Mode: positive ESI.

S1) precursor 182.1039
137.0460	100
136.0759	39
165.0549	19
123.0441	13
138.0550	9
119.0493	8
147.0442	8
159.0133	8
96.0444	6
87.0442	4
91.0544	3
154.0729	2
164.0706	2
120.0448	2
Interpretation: Mass differences fit C2H7N to 137.0460. By mass alone: 138.0550 C7H8NO2+, 137.0460 C5H5N4O+, 136.0759 C8H10NO+, 123.0441 C7H7O2+. Elutes at 0.5 min.

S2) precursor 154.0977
95.0605	100	C5H7N2+ from *CCc1c[nH]cn1
154.0976	48	C7H12N3O+ (precursor)
112.0870	29	C5H10N3+ (loss of C2H2O)
136.0871	26	C7H10N3+ (loss of H2O)
Interpretation: Likely N-Acetylhistamine, CC(=O)NCCc1c[nH]cn1 (C7H11N3O, [M+H]+). (p = 0.88). Elutes at 0.5 min.
Structure candidates for C7H11N3O [M+H]+, most likely first: N-Acetylhistamine, CC(=O)NCCc1c[nH]cn1, p=0.88; other, p=0.12

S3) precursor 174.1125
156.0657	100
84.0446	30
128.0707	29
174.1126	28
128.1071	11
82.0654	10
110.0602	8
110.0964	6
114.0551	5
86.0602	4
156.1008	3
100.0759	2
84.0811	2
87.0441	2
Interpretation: C8H16NO3+; most likely C8H15NO3 as [M+H]+. No structure assigned. Elutes at 0.6 min.

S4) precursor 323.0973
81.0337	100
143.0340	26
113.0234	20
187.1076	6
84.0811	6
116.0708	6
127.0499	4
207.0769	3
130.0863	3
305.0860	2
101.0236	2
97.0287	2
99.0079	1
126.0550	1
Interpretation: Mass differences fit C6H12O6 to 143.0340. By mass alone: 116.0708 C5H10NO2+, 113.0234 C5H5O3+, 84.0811 C5H10N+, 81.0337 C5H5O+. Elutes at 0.6 min.

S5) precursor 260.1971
84.0810	100	C5H10N+
143.1180	58	C7H15N2O+
260.1968	39	C12H26N3O3+ (precursor)
129.1023	24	C6H13N2O+
147.0766	21	C5H11N2O3+
171.1129	19	C8H15N2O2+ (loss of C4H11NO)
243.1704	18	C12H23N2O3+ (loss of NH3)
86.0966	14	C5H12N+
147.1129	14	C6H15N2O2+
130.0501	11	C5H8NO3+
130.0865	5	C6H12NO2+
101.1074	4	C5H13N2+
242.1864	3
128.0276	3
Interpretation: Tentatively H-Lys-Leu-OH, CC(C)CC(NC(=O)C(N)CCCCN)C(=O)O or a related isomer (C12H25N3O3, [M+H]+). (p = 0.54). Elutes at 0.6 min.
Structure candidates for C12H25N3O3 [M+H]+, most likely first: H-Lys-Leu-OH, CC(C)CC(NC(=O)C(N)CCCCN)C(=O)O, p=0.54; Lysyl-Isoleucine, CCC(C)C(NC(=O)C(N)CCCCN)C(=O)O, p=0.04; other, p=0.42

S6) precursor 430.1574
136.0619	100	C5H6N5+
430.1576	14	C16H24N5O9+ (precursor)
268.1043	11	C10H14N5O4+
85.0286	5	C4H5O2+
97.0286	2
127.0387	2
298.1156	2
129.1024	1
145.0497	1
Interpretation: Tentatively Nc1ncnc2c1ncn2C1OC(CO)C(OC2OC(CO)C(O)C(O)C2O)C1O or a related isomer (C16H23N5O9, [M+H]+). (p = 0.51). Elutes at 0.6 min.
Structure candidates for C16H23N5O9 [M+H]+, most likely first: Nc1ncnc2c1ncn2C1OC(CO)C(OC2OC(CO)C(O)C(O)C2O)C1O, p=0.24; Nc1ncnc2c1ncn2C1OC(COC2OC(CO)C(O)C(O)C2O)C(O)C1O (in silico), p=0.07; other, p=0.69

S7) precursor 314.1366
184.0735	100	C5H15NO4P+
104.1070	100	C5H14NO+
314.1368	22	C11H25NO7P+ (precursor)
86.0966	18	C5H12N+
296.1260	11	C11H23NO6P+ (loss of H2O)
131.0704	9	C6H11O3+
137.0459	8
124.9999	6	C2H6O4P+
237.0524	2
278.1878	1
Interpretation: Probably LPC 3:0, C11H24NO7P, as [M+H]+. (p = 0.71). Elutes at 0.6 min.

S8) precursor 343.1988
101.0711	100	C4H9N2O+
211.1078	82	C10H15N2O3+
227.1028	57	C10H15N2O4+
226.1189	50	C10H16N3O3+
129.1023	43	C6H13N2O+
84.0445	36	C4H6NO+
343.1985	28	C15H27N4O5+ (precursor)
228.1347	27	C10H18N3O3+
116.0707	26	C5H10NO2+
129.0658	22	C5H9N2O2+
210.1237	21	C10H16N3O2+
193.0972	19	C10H13N2O2+
84.0810	15	C5H10N+
100.0759	8	C5H10NO+
Interpretation: Tentatively Val-Gln-Pro, CC(C)C(N)C(=O)NC(CCC(N)=O)C(=O)N1CCCC1C(=O)O or a related isomer (C15H26N4O5, [M+H]+). Likely class: Carboxylic acids and derivatives. (p = 0.56). Elutes at 0.7 min.
Structure candidates for C15H26N4O5 [M+H]+, most likely first: Val-Gln-Pro, CC(C)C(N)C(=O)NC(CCC(N)=O)C(=O)N1CCCC1C(=O)O, p=0.56; other, p=0.44

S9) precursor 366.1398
179.0341	100	C9H7O4+
121.0285	83	C7H5O2+
316.1031	67	C13H18NO8+ (loss of CH6O2)
151.0392	59	C8H7O3+
167.0341	50	C8H7O4+
197.0447	40	C9H9O5+
196.0607	35	C9H10NO4+
182.0450	27	C8H8NO4+
178.0500	25	C9H8NO3+
150.0552	25	C8H8NO2+
166.0500	17	C8H8NO3+
256.0817	14	C11H14NO6+
238.0715	13	C11H12NO5+
85.0286	13	C4H5O2+
Interpretation: Tentatively N-acetyl-9-O-acetyl-2-O-methyl-alpha-neuraminic acid, COC1(C(=O)O)CC(O)C(NC(C)=O)C(C(O)C(O)COC(C)=O)O1 or a related isomer (C14H23NO10, [M+H]+). (p = 0.52). Elutes at 0.7 min.
Structure candidates for C14H23NO10 [M+H]+, most likely first: N-acetyl-9-O-acetyl-2-O-methyl-alpha-neuraminic acid, COC1(C(=O)O)CC(O)C(NC(C)=O)C(C(O)C(O)COC(C)=O)O1, p=0.39; COC(COC(C)=O)C(O)C1OC(O)(C(=O)O)CC(O)C1NC(C)=O, p=0.06; COC1(C(=O)O)CC(OC(C)=O)C(NC(C)=O)C(C(O)C(O)CO)O1, p=0.04; COC(CO)C(O)C1OC(O)(C(=O)O)CC(OC(C)=O)C1NC(C)=O, p=0.03; COC(C(O)C(C)=O)C(O)C1OC(O)(C(=O)O)CC(O)C1NC(C)=O, p=0.03; other, p=0.45

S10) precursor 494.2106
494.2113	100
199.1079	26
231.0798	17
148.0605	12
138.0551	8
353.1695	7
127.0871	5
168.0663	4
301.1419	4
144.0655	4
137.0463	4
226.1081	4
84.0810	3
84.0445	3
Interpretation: Candidate ion formulas, none certain: C24H30F2N3O6+ 0.14. By mass alone: 168.0663 C8H10NO3+, 144.0655 C6H10NO3+, 138.0551 C7H8NO2+, 127.0871 C6H11N2O+, 84.0810 C5H10N+, 84.0445 C4H6NO+. Elutes at 0.7 min.

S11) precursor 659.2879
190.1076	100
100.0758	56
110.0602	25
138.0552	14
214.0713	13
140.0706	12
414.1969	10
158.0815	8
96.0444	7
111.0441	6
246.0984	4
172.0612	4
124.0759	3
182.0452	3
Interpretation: Candidate ion formulas, none certain: C26H47N2O17+ 0.40. By mass alone: 158.0815 C7H12NO3+, 138.0552 C7H8NO2+, 111.0441 C6H7O2+, 110.0602 C6H8NO+, 100.0758 C5H10NO+. Elutes at 0.7 min.

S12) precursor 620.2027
97.0285	100	C5H5O2+
171.0290	96	C7H7O5+
189.0396	88	C7H9O6+
133.0497	83	C5H9O4+
265.0920	76	C10H17O8+
115.0392	60	C5H7O3+
247.0816	34	C10H15O7+
85.0287	24	C4H5O2+
187.0603	22	C8H11O5+
145.0497	19	C6H9O4+
229.0708	18	C10H13O6+
211.0604	18	C10H11O5+
143.0342	15	C6H7O4+
169.0497	12	C8H9O4+
Interpretation: C22H38NO19+; most likely C22H34O19 as [M+NH4]+. No structure assigned. Likely class: Organooxygen compounds. (p = 0.85). Elutes at 0.7 min.
Structure candidates for C22H34O19 [M+NH4]+, most likely first: Ribocitrin, O=C(O)CCC(CC(=O)O)(OC1OC(CO)C(OC2OC(CO)C(O)C2OC2OC(CO)C(O)C2O)C1O)C(=O)O, p=0.43; O=C(O)CCC(CC(=O)O)(OC1OC(CO)C(OC2OC(CO)C(O)C2O)C1OC1OC(CO)C(O)C1O)C(=O)O, p=0.11; other, p=0.46

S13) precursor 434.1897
434.1894	100	C17H32N5O4S2+ (precursor)
169.0973	22	C8H13N2O2+
201.0694	14
323.1572	10	C12H27N4O2S2+
127.0867	8	C6H11N2O+
416.1786	8	C17H30N5O3S2+ (loss of H2O)
306.1306	5	C12H24N3O2S2+
257.1974	4	C12H25N4O2+
392.1787	4	C15H30N5O3S2+ (loss of C2H2O)
240.1709	3	C12H22N3O2+
235.0572	3
272.1429	3	C12H22N3O2S+
374.1684	3	C15H28N5O2S2+ (loss of C2H4O2)
112.0394	2	C5H6NO2+
Interpretation: C17H32N5O4S2+; most likely C17H31N5O4S2 as [M+H]+. No structure assigned. (p = 0.86). Elutes at 0.7 min.

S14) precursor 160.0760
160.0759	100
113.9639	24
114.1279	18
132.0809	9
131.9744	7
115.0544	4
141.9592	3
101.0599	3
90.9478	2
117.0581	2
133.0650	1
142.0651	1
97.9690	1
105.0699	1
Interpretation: C10H10NO+; most likely C10H9NO as [M+H]+. No structure assigned. Elutes at 0.8 min.

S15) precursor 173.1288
114.0915	100	C6H12NO+ from *CCCCNC(C)=O
131.1181	55	C6H15N2O+ (loss of C2H2O)
173.1286	13	C8H17N2O2+ (precursor)
113.1075	7	C6H13N2+ (loss of C2H4O2)
156.1385	2
Interpretation: Likely N-(4-acetamidobutyl)acetamide, CC(=O)NCCCCNC(C)=O (C8H16N2O2, [M+H]+). Likely class: Carboxylic acids and derivatives. (p = 0.77). Elutes at 0.9 min.
Structure candidates for C8H16N2O2 [M+H]+, most likely first: N-(4-acetamidobutyl)acetamide, CC(=O)NCCCCNC(C)=O, p=0.77; other, p=0.23

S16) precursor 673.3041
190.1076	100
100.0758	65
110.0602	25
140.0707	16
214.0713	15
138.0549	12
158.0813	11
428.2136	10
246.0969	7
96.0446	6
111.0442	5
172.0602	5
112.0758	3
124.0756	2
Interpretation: Candidate ion formulas, none certain: C27H49N2O17+ 0.36. By mass alone: 110.0602 C6H8NO+, 100.0758 C5H10NO+, 96.0446 C5H6NO+. Elutes at 1.0 min.

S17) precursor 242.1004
242.1004	100	C9H17NNaO5+ (precursor)
225.1603	17
224.0899	10	C9H15NNaO4+ (loss of H2O)
153.0525	8	C6H10NaO3+ (loss of C3H7NO2)
112.0372	7	C3H7NNaO2+
197.1656	3
141.1029	2
84.0811	2	C5H10N+
86.0966	2	C5H12N+
171.0626	1	C6H12NaO4+ (loss of C3H5NO)
83.0604	1
229.1143	1
85.0400	1
Interpretation: Ion formula C9H17NNaO5+; adduct and structure open. (p = 1.00). Elutes at 1.0 min.

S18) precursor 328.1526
184.0736	100	C5H15NO4P+
104.1071	94	C5H14NO+
328.1523	21	C12H27NO7P+ (precursor)
86.0966	16	C5H12N+
310.1421	10	C12H25NO6P+ (loss of H2O)
145.0861	9	C7H13O3+
124.9999	5	C2H6O4P+
251.0683	2
313.8151	1
313.7762	1
Interpretation: A weak lead: LPC 4:0, C12H26NO7P, [M+H]+. (p = 0.62). Elutes at 1.0 min.

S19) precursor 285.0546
188.0709	100	C11H10NO2+ from *C(Cc1c[nH]c2ccccc12)C(=O)O
146.0602	25	C9H8NO+
205.0976	18	C11H13N2O2+ from *NC(Cc1c[nH]c2ccccc12)C(=O)O
159.0920	4
144.0809	4
203.0817	2
118.0653	2
132.0807	2
170.0599	1
Interpretation: Likely 3-(1H-indol-3-yl)-2-(sulfoamino)propanoic acid, O=C(O)C(Cc1c[nH]c2ccccc12)NS(=O)(=O)O (C11H12N2O5S, [M+H]+). (p = 0.74). Elutes at 1.3 min.
Structure candidates for C11H12N2O5S [M+H]+, most likely first: 3-(1H-indol-3-yl)-2-(sulfoamino)propanoic acid, O=C(O)C(Cc1c[nH]c2ccccc12)NS(=O)(=O)O, p=0.74; other, p=0.26

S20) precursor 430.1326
398.1064	100	C15H21NNaO10+ (loss of CH4O)
380.0957	26
295.0795	24	C12H16NaO7+
356.0957	22	C13H19NNaO9+ (loss of C3H6O2)
386.1430	15	C15H25NNaO9+ (loss of CO2)
227.0525	14	C8H12NaO6+
276.0849	11	C12H15NNaO5+
310.0902	10	C12H17NNaO7+
294.0959	10	C12H17NNaO6+
430.1277	10	C16H25NNaO11+ (precursor)
312.1052	9	C12H19NNaO7+
252.0855	7	C10H15NNaO5+
250.0703	7
134.0603	6	C8H8NO+
Interpretation: C16H25NNaO11+; most likely C16H25NO11 as [M+Na]+. No structure assigned. (p = 0.87). Elutes at 2.0 min.
Structure candidates for C16H25NO11 [M+Na]+, most likely first: COC1(C(=O)O)CC(O)C(NC(C)=O)C(C(OC(C)=O)C(O)COC(C)=O)O1 (in silico), p=0.06; COC1(C(=O)O)CC(OC(C)=O)C(NC(C)=O)C(C(O)C(O)COC(C)=O)O1, p=0.05; other, p=0.89

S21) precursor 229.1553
116.0708	100	C5H10NO2+
86.0967	48	C5H12N+
229.1552	15	C11H21N2O3+ (precursor)
141.9586	2
113.9640	1
Interpretation: Tentatively H-Ile-Pro-OH, CCC(C)C(N)C(=O)N1CCCC1C(=O)O or a related isomer (C11H20N2O3, [M+H]+). Likely class: Carboxylic acids and derivatives. (p = 0.64). Elutes at 2.0 min.
Structure candidates for C11H20N2O3 [M+H]+, most likely first: H-Ile-Pro-OH, CCC(C)C(N)C(=O)N1CCCC1C(=O)O, p=0.35; Leucylproline, CC(C)CC(N)C(=O)N1CCCC1C(=O)O, p=0.13; other, p=0.52

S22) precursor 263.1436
86.0967	100	C5H12N+
245.1402	29
150.0585	22	C5H12NO2S+
263.1414	16	C11H23N2O3S+ (precursor)
188.0709	15
246.0761	12
227.1291	11
246.0965	11
146.0600	6
110.0715	5
204.0656	5
204.0853	5
133.0320	5	C5H9O2S+
104.0531	4	C4H10NS+
Interpretation: C11H23N2O3S+; most likely C11H22N2O3S as [M+H]+. No structure assigned. (p = 0.82). Elutes at 2.0 min.

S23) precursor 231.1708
214.1441	100	C11H20NO3+ (loss of NH3)
231.1708	32	C11H23N2O3+ (precursor)
100.0758	31	C5H10NO+
168.1386	24	C10H18NO+ (loss of CH5NO2)
86.0967	23	C5H12N+
132.1022	11	C6H14NO2+ (loss of C5H9NO)
213.0951	11
118.0865	7	C5H12NO2+
185.1006	6
190.0504	3
196.1332	3
112.0762	3
139.1116	2
213.1605	2
Interpretation: Tentatively 2-(5-aminopentanoylamino)-4-methylpentanoic acid, CC(C)CC(NC(=O)CCCCN)C(=O)O or a related isomer (C11H22N2O3, [M+H]+). (p = 0.64). Elutes at 2.0 min.
Structure candidates for C11H22N2O3 [M+H]+, most likely first: 2-(5-aminopentanoylamino)-4-methylpentanoic acid, CC(C)CC(NC(=O)CCCCN)C(=O)O, p=0.64; other, p=0.36

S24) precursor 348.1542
348.1541	100	C15H23N3NaO5+ (precursor)
251.1007	71	C10H16N2NaO4+ (loss of C5H7NO)
187.1443	30	C9H19N2O2+
136.0620	21
86.0966	12	C5H12N+
154.0480	10	C5H9NNaO3+
171.1493	9	C9H19N2O+
134.0812	8	C5H12NO3+
215.1389	7	C10H19N2O3+
84.0812	7	C5H10N+
116.0711	5	C5H10NO2+
101.0712	5	C4H9N2O+
330.2047	4
143.1183	4	C7H15N2O+
Interpretation: C15H23N3NaO5+; most likely C15H23N3O5 as [M+Na]+. No structure assigned. This scan alone may not settle the call. (p = 0.88). Elutes at 2.1 min.
Structure candidates for C15H23N3O5 [M+Na]+, most likely first: O=C(O)C1CCCN1C(=O)C1CCCN1C(=O)C1CC(O)CN1, p=0.16; CC(=O)NC(C)C(=O)N1CCCC1C(=O)N1CCCC1C(=O)O (in silico), p=0.07; other, p=0.77

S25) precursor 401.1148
303.1379	100	C13H23N2O4S+ (loss of H3PO4)
288.2033	29
86.0967	26	C5H12N+
156.0770	26
159.0588	18	C6H11N2OS+
110.0714	15
84.0810	14	C5H10N+
116.0705	11	C5H10NO2+
130.0868	8	C6H12NO2+
99.0559	8	C4H7N2O+
175.1200	8
175.0547	8
253.1668	8	C10H26N2O3P+
142.0869	7	C7H12NO2+
Interpretation: Tentatively S-acetylphosphopantotheine, CC(=O)SCCNC(=O)CCNC(=O)C(O)C(C)(C)COP(=O)(O)O or a related isomer (C13H25N2O8PS, [M+H]+). (p = 0.51). Elutes at 2.1 min.
Structure candidates for C13H25N2O8PS [M+H]+, most likely first: S-acetylphosphopantotheine, CC(=O)SCCNC(=O)CCNC(=O)C(O)C(C)(C)COP(=O)(O)O, p=0.43; other, p=0.57

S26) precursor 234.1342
104.0707	100	C4H10NO2+
234.1339	16	C10H20NO5+ (precursor)
216.1235	15	C10H18NO4+ (loss of H2O)
202.1076	12	C9H16NO4+ (loss of CH4O)
184.0971	9	C9H14NO3+ (loss of CH6O2)
88.0395	6	C3H6NO2+
124.0759	6	C7H10NO+
130.0501	6	C5H8NO3+
198.1127	5	C10H16NO3+ (loss of 2 H2O)
87.0442	4
85.0650	4
116.0344	3
103.0755	3
142.0865	3
Interpretation: [M+H]+ of C10H19NO5; best candidate, uncertain: Methyl pantothenate, COC(=O)CCNC(=O)C(O)C(C)(C)CO. (p = 0.65). Elutes at 2.1 min.
Structure candidates for C10H19NO5 [M+H]+, most likely first: Methyl pantothenate, COC(=O)CCNC(=O)C(O)C(C)(C)CO, p=0.65; other, p=0.35

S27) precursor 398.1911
398.1914	100	C18H28N3O7+ (precursor)
352.1870	63	C17H26N3O5+ (loss of CH2O2)
334.1763	14	C17H24N3O4+ (loss of CH2O2 + H2O)
316.1660	12	C17H22N3O3+ (loss of CH6O4)
110.0713	5	C5H8N3+
84.0809	5	C5H10N+
317.1490	4	C17H21N2O4+ (loss of CH7NO3)
184.0729	4
319.1648	4	C17H23N2O4+ (loss of CH5NO3)
86.0966	3	C5H12N+
120.0805	2
354.2023	2
116.0708	2
380.1794	2
Interpretation: Best ion formula, uncertain: C18H28N3O7+. (p = 0.64). Elutes at 2.1 min.

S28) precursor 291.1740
132.0843	100	C6H14NS+
291.1719	37	C13H27N2O3S+ (precursor)
84.0810	32	C5H10N+
237.1483	12
98.0965	9	C6H12N+
273.1247	7
174.0554	7
81.0701	7	C6H9+
219.1379	7
201.1277	6
255.1588	6
93.0701	6	C7H9+
125.0960	6	C8H13O+
245.0934	5
Interpretation: C13H27N2O3S+; most likely C13H26N2O3S as [M+H]+. No structure assigned. (p = 0.88). Elutes at 2.1 min.

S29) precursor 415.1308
317.1535	100	C14H25N2O4S+ from *CC(C)(C)C(O)C(=O)NCCC(=O)NCCSC(=O)CC
159.0589	19	C6H11N2OS+
261.1272	14	C11H21N2O3S+
184.0971	9	C9H14NO3+
99.0554	8	C4H7N2O+
142.0865	7	C7H12NO2+
215.0852	6	C9H15N2O2S+
175.0538	6
183.0419	4
88.0218	4
243.1168	4
117.0370	3
415.1306	3	C14H28N2O8PS+ (precursor)
114.0374	3
Interpretation: Likely CCC(=O)SCCNC(=O)CCNC(=O)C(O)C(C)(C)COP(=O)(O)O (C14H27N2O8PS, [M+H]+). Likely class: Carboxylic acids and derivatives. (p = 0.74). Elutes at 2.2 min.
Structure candidates for C14H27N2O8PS [M+H]+, most likely first: CCC(=O)SCCNC(=O)CCNC(=O)C(O)C(C)(C)COP(=O)(O)O, p=0.74; other, p=0.26

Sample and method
Organism or sample type: Mus musculus
Instrument: Q Exactive
Sample: method: LC-MS/MS positive mode, Q Exactive, C18; material: feces; extract: 50% methanol in water
Project: Sex differences in HCC mouse fecal
